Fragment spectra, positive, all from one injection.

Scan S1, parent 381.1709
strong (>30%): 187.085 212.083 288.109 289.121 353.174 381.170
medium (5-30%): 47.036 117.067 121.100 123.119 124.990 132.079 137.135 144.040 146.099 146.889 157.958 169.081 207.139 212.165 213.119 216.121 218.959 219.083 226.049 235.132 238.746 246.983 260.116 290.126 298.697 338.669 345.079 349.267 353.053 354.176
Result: Precursor loses CO to 353.174. Small ions: 137.135 C10H17+, 123.119 C9H15+. Formula: undetermined. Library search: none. It comes off at 7.5 min.

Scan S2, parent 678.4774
strong (>30%): 133.087 [C6H13O3+] 147.079 247.207 [C17H27O+] 291.230 [C19H31O2+]
medium (5-30%): 85.100 [C6H13+] 89.061 [C4H9O2+] 121.066 [C8H9O+] 134.089 135.081 [C9H11O+] 149.096 [C10H13O+] 163.112 [C11H15O+] 165.090 [C10H13O2+] 166.093 175.099 [C8H15O4+] 177.112 [C8H17O4+] 178.112 191.104 193.127 209.117 [C12H17O3+] 211.132 [C12H19O3+] 222.140 248.206 255.159 [C14H23O4+] 265.165 [C12H25O6+] 273.221 [C19H29O+] 274.227 289.251 [C20H33O+] 292.236 293.232 309.191 [C14H29O7+] 317.247 [C21H33O2+] 335.258 [C21H35O3+] 535.306 661.452 [C35H65O11+ (loss of NH3)] 662.453 678.478 [precursor]
Result: Tentatively CCCCCCCCCc1ccc(OCCOCCOCCOCCOCCOCCOCCOCCOCCOCCO)cc1 or a related isomer (C35H64O11, [M+NH4]+). It comes off at 7.9 min.
Structure candidates for C35H64O11 [M+NH4]+, most likely first: CCCCCCCCCc1ccc(OCCOCCOCCOCCOCCOCCOCCOCCOCCOCCO)cc1 (0.27) | CCCCCCC(C)(C)c1ccc(OCCOCCOCCOCCOCCOCCOCCOCCOCCOCCO)cc1 (0.16) | CC(C)CC(C)CC(C)c1ccc(OCCOCCOCCOCCOCCOCCOCCOCCOCCOCCO)cc1 (0.04) | none of these (0.53)

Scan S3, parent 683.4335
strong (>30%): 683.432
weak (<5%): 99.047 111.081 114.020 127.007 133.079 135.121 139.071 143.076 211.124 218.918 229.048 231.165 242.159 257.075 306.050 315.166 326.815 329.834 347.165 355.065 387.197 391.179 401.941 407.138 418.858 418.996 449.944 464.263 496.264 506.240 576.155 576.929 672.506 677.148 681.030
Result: Composition C35H64NaO11+; not identified further. Another ion of the same compound would help confirm this. It comes off at 7.9 min.

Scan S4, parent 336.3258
strong (>30%): 81.072 [C6H9+] 91.055 [C7H7+] 93.072 [C7H9+] 95.086 [C7H11+] 97.102 [C7H13+] 105.069 [C8H9+] 107.086 [C8H11+] 109.101 [C8H13+] 114.092 [C6H12NO+] 119.087 [C9H11+] 121.102 [C9H13+] 123.118 [C9H15+] 133.101 [C10H13+] 147.119 [C11H15+ (loss of C11H27NO)]
medium (5-30%): 79.054 [C6H7+] 83.086 [C6H11+] 96.090 97.066 [C6H9O+] 98.098 [C6H12N+] 109.065 [C7H9O+] 111.117 [C8H15+] 122.102 125.096 [C8H13O+] 135.117 [C10H15+] 139.111 [C9H15O+ (loss of C13H27N)] 142.120 149.134 [C11H17+ (loss of C11H25NO)] 151.154 161.132 [C12H17+ (loss of C10H25NO)] 165.162 190.164 193.193 231.207 235.239 301.290 [C22H37+ (loss of H2O + NH3)] 319.299 [C22H39O+ (loss of NH3)]
Result: A weak lead: FA 22:2 amide, C22H41NO, [M+H]+. It comes off at 8.1 min.

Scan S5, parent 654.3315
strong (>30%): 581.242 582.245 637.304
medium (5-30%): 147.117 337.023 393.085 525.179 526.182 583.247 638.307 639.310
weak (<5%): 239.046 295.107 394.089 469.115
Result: Precursor loses NH3 to 637.304. Tentative formulas, best first: C42H44N3O4+ (98% of fragment height); C36H48NO10+ (98% of fragment height). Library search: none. It comes off at 8.4 min.

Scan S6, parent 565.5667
strong (>30%): 212.165 [C12H22NO2+] 282.280 [C18H36NO+] 310.311 [C20H40NO+]
medium (5-30%): 86.111 89.063 91.057 95.086 [C7H11+] 124.092 125.037 131.013 133.098 [C5H13N2O2+] 149.131 161.132 [C12H17+] 175.142 180.211 184.169 [C11H22NO+] 198.181 231.157 242.843 270.118 281.298 [C18H37N2+] 283.284 299.306 [C18H39N2O+] 300.312 309.327 [C20H41N2+] 311.314 319.307 327.338 [C20H43N2O+] 328.341 336.328 [C22H42NO+] 429.250 478.466 [C31H60NO2+ (loss of C5H13N)] 562.328 563.374 563.503 565.568 [precursor]
Result: Tentative composition C36H73N2O2+. It comes off at 8.8 min.
Structure candidates for C36H72N2O2 [M+H]+, most likely first: N-[2-(hexadecanoylamino)ethyl]octadecanamide, CCCCCCCCCCCCCCCCCC(=O)NCCNC(=O)CCCCCCCCCCCCCCC (0.29) | N-[4-(hexadecanoylamino)butyl]hexadecanamide, CCCCCCCCCCCCCCCC(=O)NCCCCNC(=O)CCCCCCCCCCCCCCC (0.12) | none of these (0.59)

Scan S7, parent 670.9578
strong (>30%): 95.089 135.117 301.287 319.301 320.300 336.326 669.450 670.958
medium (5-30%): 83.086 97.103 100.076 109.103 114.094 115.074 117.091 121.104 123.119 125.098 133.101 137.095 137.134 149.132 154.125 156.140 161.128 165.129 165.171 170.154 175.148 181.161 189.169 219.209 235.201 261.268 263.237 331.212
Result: Small ions: 137.134 C10H17+, 109.103 C8H13+, 97.103 C7H13+, 83.086 C6H11+. Formula: undetermined. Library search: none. It comes off at 8.8 min.

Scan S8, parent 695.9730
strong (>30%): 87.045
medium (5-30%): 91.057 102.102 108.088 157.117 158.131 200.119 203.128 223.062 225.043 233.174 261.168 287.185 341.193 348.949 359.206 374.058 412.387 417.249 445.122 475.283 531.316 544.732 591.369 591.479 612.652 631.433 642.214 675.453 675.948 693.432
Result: Small ions: 102.102 C4H12N3+, 87.045 C4H7O2+. Formula: undetermined. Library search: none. It comes off at 9.1 min.

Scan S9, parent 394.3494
strong (>30%): 394.349 [precursor]
medium (5-30%): 134.098 [C9H12N+]
weak (<5%): 105.005 106.065 133.089 135.101 198.837 212.242 278.785 282.227 322.254 [C23H32N+ (*C(C)(C)c1ccc(Nc2ccc(C(C)(C)CC(C)(C)C)cc2)cc1)] 323.259 324.264 355.253
Result: Likely DODPA, CC(C)(C)CC(C)(C)c1ccc(Nc2ccc(C(C)(C)CC(C)(C)C)cc2)cc1 (C28H43N, [M+H]+). It comes off at 9.4 min.
Structure candidates for C28H43N [M+H]+, most likely first: DODPA, CC(C)(C)CC(C)(C)c1ccc(Nc2ccc(C(C)(C)CC(C)(C)C)cc2)cc1 (0.70) | CCCCCC(C)(C)c1ccc(Nc2ccc(C(C)(C)CCCCC)cc2)cc1 (0.12) | CCC(C)(C)C(C)(C)c1ccc(Nc2ccc(C(C)(C)C(C)(C)CC)cc2)cc1 (0.04) | none of these (0.14)

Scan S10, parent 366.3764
strong (>30%): 93.072 95.087 [C7H11+] 97.066 [C6H9O+] 97.103 [C7H13+] 100.077 [C5H10NO+] 107.088 [C8H11+] 109.104 111.082 [C7H11O+] 114.093 [C6H12NO+] 121.103 [C9H13+] 125.098 [C8H13O+] 128.108 [C7H14NO+] 135.119 [C10H15+] 139.112 [C9H15O+] 142.123 [C8H16NO+] 149.134 [C11H17+] 163.150 [C12H19+] 205.196 324.364 [C22H46N+ (loss of C2H2O)] 331.339 [C24H43+ (loss of H2O + NH3)] 349.348 [C24H45O+ (loss of NH3)] 366.373 [precursor]
medium (5-30%): 79.057 81.072 [C6H9+] 83.088 91.057 110.103 111.118 [C8H15+] 137.133 [C10H17+] 153.127 [C10H17O+] 156.140 [C9H18NO+] 170.153 [C10H20NO+ (loss of C14H28)] 177.165 [C13H21+ (loss of C11H27NO)] 191.180 [C14H23+ (loss of C10H25NO)] 254.250 [C16H32NO+ (loss of C8H16)] 332.338
Result: A weak lead: FA 24:1 amide, C24H47NO, [M+H]+. It comes off at 9.5 min.

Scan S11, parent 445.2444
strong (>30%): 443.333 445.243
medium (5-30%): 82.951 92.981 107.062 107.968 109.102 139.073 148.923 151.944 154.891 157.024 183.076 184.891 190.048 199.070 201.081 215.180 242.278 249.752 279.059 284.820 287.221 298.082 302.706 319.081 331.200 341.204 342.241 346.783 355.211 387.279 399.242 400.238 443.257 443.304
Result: Precursor loses CH2O2 to 399.242. Small ions: 109.102 C8H13+. Formula: undetermined. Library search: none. It comes off at 9.6 min.

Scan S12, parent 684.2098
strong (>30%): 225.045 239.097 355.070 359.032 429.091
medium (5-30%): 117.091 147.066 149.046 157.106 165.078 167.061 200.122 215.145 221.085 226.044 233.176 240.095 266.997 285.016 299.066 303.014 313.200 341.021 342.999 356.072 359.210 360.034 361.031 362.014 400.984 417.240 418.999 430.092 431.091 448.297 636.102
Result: Likely siloxane background ion. It comes off at 9.8 min.

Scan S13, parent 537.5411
strong (>30%): 282.281 [C18H36NO+]
medium (5-30%): 281.298 [C18H37N2+] 283.285 299.305 [C18H39N2O+]
weak (<5%): 61.977 107.967 112.033 115.867 120.987 199.104 200.776 200.858 206.895 219.167 235.006 254.248 255.256 260.852 271.293 274.202 282.095 283.182 284.285 300.307 309.323 371.173 497.347 515.333 537.535 [precursor]
Result: Tentatively N-[2-(hexadecanoylamino)ethyl]hexadecanamide, CCCCCCCCCCCCCCCC(=O)NCCNC(=O)CCCCCCCCCCCCCCC or a related isomer (C34H68N2O2, [M+H]+). It comes off at 9.8 min.
Structure candidates for C34H68N2O2 [M+H]+, most likely first: N-[2-(hexadecanoylamino)ethyl]hexadecanamide, CCCCCCCCCCCCCCCC(=O)NCCNC(=O)CCCCCCCCCCCCCCC (0.64) | none of these (0.36)

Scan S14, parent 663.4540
strong (>30%): 495.266 [C30H40O4P+ (loss of C12H24)] 496.269 551.330 [C34H48O4P+ (loss of C8H16)] 607.395 [C38H56O4P+ (loss of C4H8)]
medium (5-30%): 62.978 100.111 107.971 185.132 [C14H17+] 200.948 312.919 327.082 383.143 [C22H24O4P+] 384.151 439.202 [C26H32O4P+] 440.209 539.991 545.382 552.333 583.898 608.393 609.398 663.455 [precursor]
weak (<5%): 134.999 159.190 162.997 206.902 280.723 288.156 335.800 371.168 384.764 463.194 504.025 512.261 514.049 553.337
Result: Likely Tris(2,4-di-tert-butylphenyl)phosphate, CC(C)(C)c1ccc(OP(=O)(Oc2ccc(C(C)(C)C)cc2C(C)(C)C)Oc2ccc(C(C)(C)C)cc2C(C)(C)C)c(C(C)(C)C)c1 (C42H63O4P, [M+H]+). It comes off at 9.9 min.
Structure candidates for C42H63O4P [M+H]+, most likely first: Tris(2,4-di-tert-butylphenyl)phosphate, CC(C)(C)c1ccc(OP(=O)(Oc2ccc(C(C)(C)C)cc2C(C)(C)C)Oc2ccc(C(C)(C)C)cc2C(C)(C)C)c(C(C)(C)C)c1 (0.80) | none of these (0.20)

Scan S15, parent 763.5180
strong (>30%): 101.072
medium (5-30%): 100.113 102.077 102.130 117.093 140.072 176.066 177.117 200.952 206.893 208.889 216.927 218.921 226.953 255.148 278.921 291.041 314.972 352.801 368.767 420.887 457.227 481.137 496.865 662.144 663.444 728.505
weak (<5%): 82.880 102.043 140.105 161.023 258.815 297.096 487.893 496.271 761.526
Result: Small ions: 101.072 C4H9N2O+, 100.113 C6H14N+. Formula: undetermined. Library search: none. It comes off at 9.9 min.

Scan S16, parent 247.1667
strong (>30%): 124.088 [C6H10N3+ (loss of C6H9N3)]
medium (5-30%): 107.062 [C6H7N2+ (loss of C6H12N4)] 125.091 148.088 [C8H10N3+ (loss of C4H9N3)] 165.115 [C8H13N4+ (loss of C4H6N2)]
weak (<5%): 83.063 126.095 149.089
Result: Tentative composition C12H19N6+. It comes off at 10.0 min.

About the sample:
Mass spectrometer: maxis
Preparation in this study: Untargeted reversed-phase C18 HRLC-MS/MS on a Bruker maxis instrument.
Sample: run type: medium control; medium: RPMI
Dataset: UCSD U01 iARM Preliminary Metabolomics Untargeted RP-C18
Tags: UCSD U01
